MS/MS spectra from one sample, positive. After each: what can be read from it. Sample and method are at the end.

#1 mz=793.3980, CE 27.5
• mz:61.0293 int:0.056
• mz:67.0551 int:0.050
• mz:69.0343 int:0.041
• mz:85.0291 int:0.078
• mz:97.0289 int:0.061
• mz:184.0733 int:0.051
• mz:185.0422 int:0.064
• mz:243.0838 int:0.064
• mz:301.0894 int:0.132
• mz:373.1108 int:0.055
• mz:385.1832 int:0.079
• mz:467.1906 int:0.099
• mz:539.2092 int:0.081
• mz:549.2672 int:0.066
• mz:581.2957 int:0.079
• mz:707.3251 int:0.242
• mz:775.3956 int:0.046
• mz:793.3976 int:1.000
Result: Fragments with one fitting formula: 97.0289 C5H5O2+, 85.0291 C4H5O2+. No confident formula. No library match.

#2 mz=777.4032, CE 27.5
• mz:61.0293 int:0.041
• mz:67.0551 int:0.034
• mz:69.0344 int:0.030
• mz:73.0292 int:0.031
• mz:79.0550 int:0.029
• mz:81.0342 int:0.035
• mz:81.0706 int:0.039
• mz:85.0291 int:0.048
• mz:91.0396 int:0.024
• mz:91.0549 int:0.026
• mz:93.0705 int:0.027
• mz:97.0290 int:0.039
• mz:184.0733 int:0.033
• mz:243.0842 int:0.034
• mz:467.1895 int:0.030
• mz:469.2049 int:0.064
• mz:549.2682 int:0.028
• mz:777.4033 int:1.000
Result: Fragments with one fitting formula: 97.0290 C5H5O2+, 93.0705 C7H9+, 91.0549 C7H7+, 91.0396 C3H7O3+, 85.0291 C4H5O2+, 81.0706 C6H9+, 81.0342 C5H5O+, 79.0550 C6H7+. Commonly read as 91.0549 (benzyl or tropylium), though other structures fit. No confident formula. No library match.

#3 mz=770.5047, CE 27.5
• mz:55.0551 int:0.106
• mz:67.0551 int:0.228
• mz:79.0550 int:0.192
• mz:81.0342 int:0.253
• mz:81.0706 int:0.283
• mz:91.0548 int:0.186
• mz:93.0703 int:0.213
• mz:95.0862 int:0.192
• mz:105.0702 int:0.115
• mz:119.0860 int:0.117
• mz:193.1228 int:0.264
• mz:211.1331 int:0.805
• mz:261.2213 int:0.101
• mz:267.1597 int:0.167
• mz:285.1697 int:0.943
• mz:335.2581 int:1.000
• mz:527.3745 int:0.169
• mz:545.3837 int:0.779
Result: Fragments with one fitting formula: 119.0860 C9H11+, 105.0702 C8H9+, 95.0862 C7H11+, 93.0703 C7H9+, 91.0548 C7H7+, 81.0706 C6H9+, 81.0342 C5H5O+, 79.0550 C6H7+. Commonly read as 91.0548 (benzyl or tropylium), though other structures fit. No confident formula. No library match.

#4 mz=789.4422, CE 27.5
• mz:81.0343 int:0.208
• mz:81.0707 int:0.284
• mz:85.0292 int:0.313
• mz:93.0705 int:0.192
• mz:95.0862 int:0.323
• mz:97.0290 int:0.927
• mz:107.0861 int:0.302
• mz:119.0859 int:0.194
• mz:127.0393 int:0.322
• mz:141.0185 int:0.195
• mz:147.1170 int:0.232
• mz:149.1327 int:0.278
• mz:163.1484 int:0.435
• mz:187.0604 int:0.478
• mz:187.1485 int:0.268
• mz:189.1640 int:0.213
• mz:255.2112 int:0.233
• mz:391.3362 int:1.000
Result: Fragments with one fitting formula: 163.1484 C12H19+, 149.1327 C11H17+, 127.0393 C6H7O3+, 107.0861 C8H11+, 97.0290 C5H5O2+, 95.0862 C7H11+, 85.0292 C4H5O2+, 81.0707 C6H9+. No confident formula. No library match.

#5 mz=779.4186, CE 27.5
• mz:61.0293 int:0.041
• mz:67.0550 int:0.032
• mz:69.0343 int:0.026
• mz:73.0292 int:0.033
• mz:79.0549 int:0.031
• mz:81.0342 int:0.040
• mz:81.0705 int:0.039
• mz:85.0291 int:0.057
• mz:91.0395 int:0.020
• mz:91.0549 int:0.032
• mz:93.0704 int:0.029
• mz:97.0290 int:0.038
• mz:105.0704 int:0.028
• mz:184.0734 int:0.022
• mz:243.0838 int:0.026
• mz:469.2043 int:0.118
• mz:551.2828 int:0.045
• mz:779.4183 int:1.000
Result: Fragments with one fitting formula: 97.0290 C5H5O2+, 93.0704 C7H9+, 91.0549 C7H7+, 85.0291 C4H5O2+, 81.0705 C6H9+, 81.0342 C5H5O+, 79.0549 C6H7+, 73.0292 C3H5O2+. Commonly read as 91.0549 (benzyl or tropylium), though other structures fit. No confident formula. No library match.

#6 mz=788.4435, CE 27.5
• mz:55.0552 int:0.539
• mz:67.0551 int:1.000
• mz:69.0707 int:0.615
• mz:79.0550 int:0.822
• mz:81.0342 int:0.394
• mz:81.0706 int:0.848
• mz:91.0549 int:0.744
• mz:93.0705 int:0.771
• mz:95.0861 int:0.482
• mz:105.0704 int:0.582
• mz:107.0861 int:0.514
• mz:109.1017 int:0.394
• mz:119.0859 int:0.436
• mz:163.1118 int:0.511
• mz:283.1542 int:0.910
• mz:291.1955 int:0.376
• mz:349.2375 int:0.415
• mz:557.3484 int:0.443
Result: Fragments with one fitting formula: 163.1118 C11H15O+, 107.0861 C8H11+, 105.0704 C8H9+, 95.0861 C7H11+, 93.0705 C7H9+, 91.0549 C7H7+, 81.0706 C6H9+, 79.0550 C6H7+. Commonly read as 91.0549 (benzyl or tropylium), though other structures fit. No confident formula. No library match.

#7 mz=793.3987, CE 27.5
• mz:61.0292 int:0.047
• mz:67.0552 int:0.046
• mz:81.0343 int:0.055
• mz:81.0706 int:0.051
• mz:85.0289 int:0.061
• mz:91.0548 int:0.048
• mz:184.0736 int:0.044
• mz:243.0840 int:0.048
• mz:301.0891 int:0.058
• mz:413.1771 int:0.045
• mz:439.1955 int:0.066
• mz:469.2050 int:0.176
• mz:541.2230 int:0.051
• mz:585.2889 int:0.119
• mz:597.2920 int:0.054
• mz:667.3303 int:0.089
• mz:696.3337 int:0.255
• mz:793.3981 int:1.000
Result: Fragments: 667.3303 C32H52NaO13+, 585.2889 C27H46NaO12+, 469.2050 C21H34NaO10+. C39H62NaO15+; most likely C39H62O15 as [M+Na]+. No structure assigned.

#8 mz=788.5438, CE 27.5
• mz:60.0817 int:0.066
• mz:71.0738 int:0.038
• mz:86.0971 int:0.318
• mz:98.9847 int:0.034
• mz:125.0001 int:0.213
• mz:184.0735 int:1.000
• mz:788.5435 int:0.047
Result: Fragments: 184.0735 C5H15NO4P+, 86.0971 C5H12N+. Probably PS 36:2, C42H78NO10P, as [M+H]+.

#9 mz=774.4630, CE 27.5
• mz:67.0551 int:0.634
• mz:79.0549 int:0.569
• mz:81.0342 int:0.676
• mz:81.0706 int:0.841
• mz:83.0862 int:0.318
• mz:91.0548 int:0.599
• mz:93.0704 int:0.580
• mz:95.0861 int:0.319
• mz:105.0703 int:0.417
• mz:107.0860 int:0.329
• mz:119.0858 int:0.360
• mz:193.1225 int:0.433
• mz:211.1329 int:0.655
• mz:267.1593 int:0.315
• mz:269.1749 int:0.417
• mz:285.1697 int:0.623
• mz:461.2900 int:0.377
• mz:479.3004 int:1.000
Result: Fragment formulas: 479.3004 C27H43O7+, 81.0706 C6H9+. C39H68NO14+; most likely C39H64O14 as [M+NH4]+. No structure assigned.

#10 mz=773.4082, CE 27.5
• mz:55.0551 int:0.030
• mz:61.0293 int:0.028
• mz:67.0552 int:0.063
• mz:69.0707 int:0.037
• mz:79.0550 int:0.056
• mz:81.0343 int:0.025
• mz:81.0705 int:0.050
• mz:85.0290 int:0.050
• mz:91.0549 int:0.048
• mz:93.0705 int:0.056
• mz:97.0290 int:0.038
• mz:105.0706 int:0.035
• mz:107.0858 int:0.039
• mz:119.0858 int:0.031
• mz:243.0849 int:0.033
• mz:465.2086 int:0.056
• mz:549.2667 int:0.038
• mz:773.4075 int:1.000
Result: Assigned ions: 93.0705 C7H9+, 91.0549 C7H7+, 85.0290 C4H5O2+, 81.0705 C6H9+, 79.0550 C6H7+, 67.0552 C5H7+. Tentative composition C40H62NaO13+.
Possible structures for C40H62O13 [M+Na]+ (probability): C=C1CC2CCC(O)C=CC(O)C3OC4CCC(CC(=O)CC5C(CC6OC(CCC1O2)CC(C)C6=C)OC(CC(O)CO)C5OC)OC4C(O)C3O: 18%; C=C1CC2CCC(=O)CC3OC4C(O)CC(CCC(O)CC(=O)CC5C(CC6OC(CCC1O2)CC(C)C6=C)OC(CC(O)CO)C5OC)OC4C3O: 6%; something else: 76%

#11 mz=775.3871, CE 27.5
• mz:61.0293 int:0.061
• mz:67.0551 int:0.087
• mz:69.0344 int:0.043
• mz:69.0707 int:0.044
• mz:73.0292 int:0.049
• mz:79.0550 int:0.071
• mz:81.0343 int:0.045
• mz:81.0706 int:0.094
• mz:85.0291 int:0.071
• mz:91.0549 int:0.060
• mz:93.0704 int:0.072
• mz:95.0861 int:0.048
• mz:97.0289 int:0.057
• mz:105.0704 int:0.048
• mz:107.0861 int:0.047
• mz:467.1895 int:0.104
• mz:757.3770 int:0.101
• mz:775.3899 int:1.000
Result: Precursor loses H2O to 757.3770. Fragments with one fitting formula: 97.0289 C5H5O2+, 95.0861 C7H11+, 93.0704 C7H9+, 91.0549 C7H7+, 85.0291 C4H5O2+, 81.0706 C6H9+, 79.0550 C6H7+, 73.0292 C3H5O2+. Commonly read as 91.0549 (benzyl or tropylium), though other structures fit. No confident formula. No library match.

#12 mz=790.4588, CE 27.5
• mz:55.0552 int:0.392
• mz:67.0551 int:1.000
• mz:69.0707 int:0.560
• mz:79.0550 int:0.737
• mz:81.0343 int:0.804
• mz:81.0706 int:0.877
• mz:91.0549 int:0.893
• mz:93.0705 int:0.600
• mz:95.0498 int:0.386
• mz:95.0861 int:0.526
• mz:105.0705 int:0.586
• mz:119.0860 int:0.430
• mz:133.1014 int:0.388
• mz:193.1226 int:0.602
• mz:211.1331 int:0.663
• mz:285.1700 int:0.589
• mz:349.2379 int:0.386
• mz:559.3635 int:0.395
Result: Fragments with one fitting formula: 119.0860 C9H11+, 105.0705 C8H9+, 95.0861 C7H11+, 93.0705 C7H9+, 91.0549 C7H7+, 81.0706 C6H9+, 81.0343 C5H5O+, 79.0550 C6H7+. Commonly read as 91.0549 (benzyl or tropylium), though other structures fit. No confident formula. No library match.

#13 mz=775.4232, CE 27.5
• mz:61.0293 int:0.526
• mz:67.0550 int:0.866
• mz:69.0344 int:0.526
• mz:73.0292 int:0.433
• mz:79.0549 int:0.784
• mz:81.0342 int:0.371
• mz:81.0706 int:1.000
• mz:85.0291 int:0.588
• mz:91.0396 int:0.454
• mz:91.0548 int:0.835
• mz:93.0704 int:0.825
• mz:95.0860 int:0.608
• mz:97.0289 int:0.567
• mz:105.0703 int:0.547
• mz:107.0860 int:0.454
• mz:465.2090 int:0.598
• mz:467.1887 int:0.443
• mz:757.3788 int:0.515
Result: Fragments with one fitting formula: 105.0703 C8H9+, 97.0289 C5H5O2+, 95.0860 C7H11+, 93.0704 C7H9+, 91.0548 C7H7+, 85.0291 C4H5O2+, 81.0706 C6H9+, 79.0549 C6H7+. Commonly read as 91.0548 (benzyl or tropylium), though other structures fit. No confident formula. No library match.

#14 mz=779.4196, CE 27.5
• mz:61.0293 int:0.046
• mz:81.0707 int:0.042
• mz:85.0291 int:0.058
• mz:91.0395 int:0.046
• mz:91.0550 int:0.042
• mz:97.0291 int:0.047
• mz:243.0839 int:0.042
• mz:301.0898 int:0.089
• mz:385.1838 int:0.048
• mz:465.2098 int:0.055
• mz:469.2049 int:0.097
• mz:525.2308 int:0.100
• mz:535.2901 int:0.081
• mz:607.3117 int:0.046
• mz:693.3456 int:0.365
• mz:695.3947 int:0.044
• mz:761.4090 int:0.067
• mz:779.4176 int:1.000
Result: Precursor loses H2O to 761.4090. Main product ions: 693.3456 C34H54NaO13+, 525.2308 C24H38NaO11+, 469.2049 C21H34NaO10+. C39H64NaO14+; most likely C39H64O14 as [M+Na]+. No structure assigned.

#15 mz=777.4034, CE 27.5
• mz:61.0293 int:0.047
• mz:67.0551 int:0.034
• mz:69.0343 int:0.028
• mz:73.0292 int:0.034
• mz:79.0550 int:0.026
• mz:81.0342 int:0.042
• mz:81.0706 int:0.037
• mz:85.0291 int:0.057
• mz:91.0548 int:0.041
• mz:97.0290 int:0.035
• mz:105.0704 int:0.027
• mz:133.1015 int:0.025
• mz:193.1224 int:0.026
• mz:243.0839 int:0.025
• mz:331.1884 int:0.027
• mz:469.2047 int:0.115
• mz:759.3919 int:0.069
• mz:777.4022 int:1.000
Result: Fragments with one fitting formula: 105.0704 C8H9+, 97.0290 C5H5O2+, 91.0548 C7H7+, 85.0291 C4H5O2+, 81.0706 C6H9+, 81.0342 C5H5O+, 79.0550 C6H7+, 69.0343 C4H5O+. Commonly read as 91.0548 (benzyl or tropylium), though other structures fit. No confident formula. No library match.

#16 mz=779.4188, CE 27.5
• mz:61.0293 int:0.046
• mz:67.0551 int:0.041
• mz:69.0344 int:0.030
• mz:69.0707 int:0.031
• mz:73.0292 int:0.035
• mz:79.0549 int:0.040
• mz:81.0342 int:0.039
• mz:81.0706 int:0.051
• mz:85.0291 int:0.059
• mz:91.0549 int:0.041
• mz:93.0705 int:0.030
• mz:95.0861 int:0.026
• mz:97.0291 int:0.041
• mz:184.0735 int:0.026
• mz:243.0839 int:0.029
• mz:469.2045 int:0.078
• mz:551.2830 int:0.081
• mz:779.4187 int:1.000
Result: Fragments with one fitting formula: 97.0291 C5H5O2+, 95.0861 C7H11+, 93.0705 C7H9+, 91.0549 C7H7+, 85.0291 C4H5O2+, 81.0706 C6H9+, 81.0342 C5H5O+, 79.0549 C6H7+. Commonly read as 91.0549 (benzyl or tropylium), though other structures fit. No confident formula. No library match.

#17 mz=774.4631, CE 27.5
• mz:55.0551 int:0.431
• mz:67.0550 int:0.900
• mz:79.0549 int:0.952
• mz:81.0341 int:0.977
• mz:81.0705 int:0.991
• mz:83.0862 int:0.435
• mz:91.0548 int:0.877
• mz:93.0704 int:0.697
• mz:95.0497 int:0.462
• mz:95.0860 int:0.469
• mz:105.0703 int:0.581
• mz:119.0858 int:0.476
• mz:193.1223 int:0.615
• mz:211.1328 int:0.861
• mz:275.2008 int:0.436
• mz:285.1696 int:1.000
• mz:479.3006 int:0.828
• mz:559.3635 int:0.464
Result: C39H68NO14+; most likely C39H64O14 as [M+NH4]+. No structure assigned.

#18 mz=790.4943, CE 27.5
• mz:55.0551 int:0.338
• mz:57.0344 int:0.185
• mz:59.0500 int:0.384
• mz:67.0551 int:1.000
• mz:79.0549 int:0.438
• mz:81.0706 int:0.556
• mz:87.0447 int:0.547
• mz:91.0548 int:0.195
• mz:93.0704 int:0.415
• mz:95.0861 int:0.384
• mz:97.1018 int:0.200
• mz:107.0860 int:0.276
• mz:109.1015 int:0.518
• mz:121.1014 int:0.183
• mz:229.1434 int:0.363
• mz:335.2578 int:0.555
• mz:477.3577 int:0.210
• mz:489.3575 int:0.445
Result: Fragments with one fitting formula: 109.1015 C8H13+, 107.0860 C8H11+, 97.1018 C7H13+, 95.0861 C7H11+, 93.0704 C7H9+, 87.0447 C4H7O2+, 81.0706 C6H9+, 79.0549 C6H7+. No confident formula. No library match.

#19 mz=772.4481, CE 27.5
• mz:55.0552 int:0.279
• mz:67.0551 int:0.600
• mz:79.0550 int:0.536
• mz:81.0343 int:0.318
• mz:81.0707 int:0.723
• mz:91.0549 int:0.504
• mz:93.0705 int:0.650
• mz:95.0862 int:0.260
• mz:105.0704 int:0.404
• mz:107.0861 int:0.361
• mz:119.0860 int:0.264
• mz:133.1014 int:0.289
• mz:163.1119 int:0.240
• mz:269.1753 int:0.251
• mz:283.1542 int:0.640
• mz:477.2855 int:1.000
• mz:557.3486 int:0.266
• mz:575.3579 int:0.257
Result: Fragments: 477.2855 C27H41O7+, 93.0705 C7H9+, 81.0707 C6H9+. C39H66NO14+; most likely C39H62O14 as [M+NH4]+. No structure assigned.

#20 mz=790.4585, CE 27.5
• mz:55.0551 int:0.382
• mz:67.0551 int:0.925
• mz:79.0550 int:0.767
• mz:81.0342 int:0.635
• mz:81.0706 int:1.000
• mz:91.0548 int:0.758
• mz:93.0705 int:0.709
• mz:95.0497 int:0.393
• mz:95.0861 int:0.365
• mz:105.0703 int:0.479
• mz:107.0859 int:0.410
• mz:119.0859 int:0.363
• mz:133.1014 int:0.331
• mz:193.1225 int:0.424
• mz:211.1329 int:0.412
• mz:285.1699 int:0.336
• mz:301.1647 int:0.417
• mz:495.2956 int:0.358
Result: Fragments with one fitting formula: 107.0859 C8H11+, 105.0703 C8H9+, 95.0497 C6H7O+, 93.0705 C7H9+, 91.0548 C7H7+, 81.0706 C6H9+, 81.0342 C5H5O+, 79.0550 C6H7+. Commonly read as 91.0548 (benzyl or tropylium), though other structures fit. No confident formula. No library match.

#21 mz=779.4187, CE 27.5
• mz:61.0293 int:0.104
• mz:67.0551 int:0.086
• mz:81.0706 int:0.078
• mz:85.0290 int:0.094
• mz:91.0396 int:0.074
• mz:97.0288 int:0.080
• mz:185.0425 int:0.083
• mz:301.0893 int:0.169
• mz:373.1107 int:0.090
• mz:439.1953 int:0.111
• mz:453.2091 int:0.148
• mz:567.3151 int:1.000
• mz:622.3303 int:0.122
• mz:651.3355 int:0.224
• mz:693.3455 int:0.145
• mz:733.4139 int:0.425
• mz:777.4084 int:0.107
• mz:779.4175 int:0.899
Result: Precursor loses CH2O2 to 733.4139. Fragments: 733.4139 C38H62NaO12+, 651.3355 C32H52NaO12+, 567.3151 C28H48NaO10+. Tentative composition C39H64NaO14+.
Possible structures for C39H64O14 [M+Na]+ (probability): Anemarrhenasaponin a2, CC1CCC2(OC1)OC1CC3C4CCC5CC(OC6OC(CO)C(O)C(O)C6OC6OC(CO)C(O)C(O)C6O)C(O)CC5(C)C4CCC3(C)C1C2C: 14%; C=C(CCC1(O)OC2CC3C4CCC5CC(O)CC(OC6OC(C)C(O)C(O)C6O)C5(C)C4CCC3(C)C2C1C)COC1OC(CO)C(O)C(O)C1O: 9%; CC1CCC2(OC1)OC1C(O)C3C4CCC5CC(OC6OC(CO)C(O)C(O)C6OC6OC(CO)C(O)C(O)C6O)CCC5(C)C4CCC3(C)C1C2C: 4%; something else: 73%

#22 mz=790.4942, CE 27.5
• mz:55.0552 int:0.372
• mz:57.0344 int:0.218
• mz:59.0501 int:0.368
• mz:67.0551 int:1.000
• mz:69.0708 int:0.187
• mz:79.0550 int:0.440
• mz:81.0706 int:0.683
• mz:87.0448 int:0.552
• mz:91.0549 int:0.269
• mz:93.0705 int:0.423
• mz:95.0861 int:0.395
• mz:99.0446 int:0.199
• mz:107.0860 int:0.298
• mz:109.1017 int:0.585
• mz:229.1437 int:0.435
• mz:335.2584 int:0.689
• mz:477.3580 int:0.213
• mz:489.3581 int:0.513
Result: Fragments with one fitting formula: 109.1017 C8H13+, 107.0860 C8H11+, 95.0861 C7H11+, 93.0705 C7H9+, 91.0549 C7H7+, 87.0448 C4H7O2+, 81.0706 C6H9+, 79.0550 C6H7+. Commonly read as 91.0549 (benzyl or tropylium), though other structures fit. No confident formula. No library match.

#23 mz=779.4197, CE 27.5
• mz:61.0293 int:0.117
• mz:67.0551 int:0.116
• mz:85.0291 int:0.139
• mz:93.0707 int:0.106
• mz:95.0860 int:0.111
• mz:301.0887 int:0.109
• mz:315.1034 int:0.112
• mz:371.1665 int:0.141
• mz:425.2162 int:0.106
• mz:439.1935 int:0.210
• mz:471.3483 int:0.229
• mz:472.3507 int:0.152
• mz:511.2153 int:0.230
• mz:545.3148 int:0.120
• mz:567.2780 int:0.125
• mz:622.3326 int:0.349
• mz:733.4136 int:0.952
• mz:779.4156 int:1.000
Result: Precursor loses CH2O2 to 733.4136. Fragments with one fitting formula: 95.0860 C7H11+, 93.0707 C7H9+, 85.0291 C4H5O2+. No confident formula. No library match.

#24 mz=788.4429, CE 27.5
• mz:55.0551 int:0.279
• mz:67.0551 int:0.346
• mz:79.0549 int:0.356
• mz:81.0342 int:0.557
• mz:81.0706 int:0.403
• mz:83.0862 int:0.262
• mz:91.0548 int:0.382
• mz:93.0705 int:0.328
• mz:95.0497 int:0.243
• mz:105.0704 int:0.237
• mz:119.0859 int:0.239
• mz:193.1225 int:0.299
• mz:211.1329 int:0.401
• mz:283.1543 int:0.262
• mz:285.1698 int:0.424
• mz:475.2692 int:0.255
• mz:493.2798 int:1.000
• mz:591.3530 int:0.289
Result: Peaks explained: 493.2798 C27H41O8+, 285.1698 C15H25O5+, 81.0342 C5H5O+. C39H66NO15+; most likely C39H62O15 as [M+NH4]+. No structure assigned.

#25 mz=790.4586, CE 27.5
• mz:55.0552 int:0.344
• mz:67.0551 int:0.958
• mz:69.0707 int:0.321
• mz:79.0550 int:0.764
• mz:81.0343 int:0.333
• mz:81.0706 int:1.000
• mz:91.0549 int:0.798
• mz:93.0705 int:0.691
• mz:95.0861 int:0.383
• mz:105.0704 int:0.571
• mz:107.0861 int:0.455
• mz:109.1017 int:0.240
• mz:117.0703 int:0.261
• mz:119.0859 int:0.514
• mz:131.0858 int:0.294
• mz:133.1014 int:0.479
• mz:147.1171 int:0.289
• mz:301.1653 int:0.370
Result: Fragments with one fitting formula: 133.1014 C10H13+, 119.0859 C9H11+, 107.0861 C8H11+, 105.0704 C8H9+, 93.0705 C7H9+, 91.0549 C7H7+, 81.0706 C6H9+, 79.0550 C6H7+. Commonly read as 91.0549 (benzyl or tropylium), though other structures fit. No confident formula. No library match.

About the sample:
Source given for the study: Camellia sinensis
Acquired on: Q Exactive
Study: Reference metabolome of Camellia sinensis, several tissues, redundant spectra removed
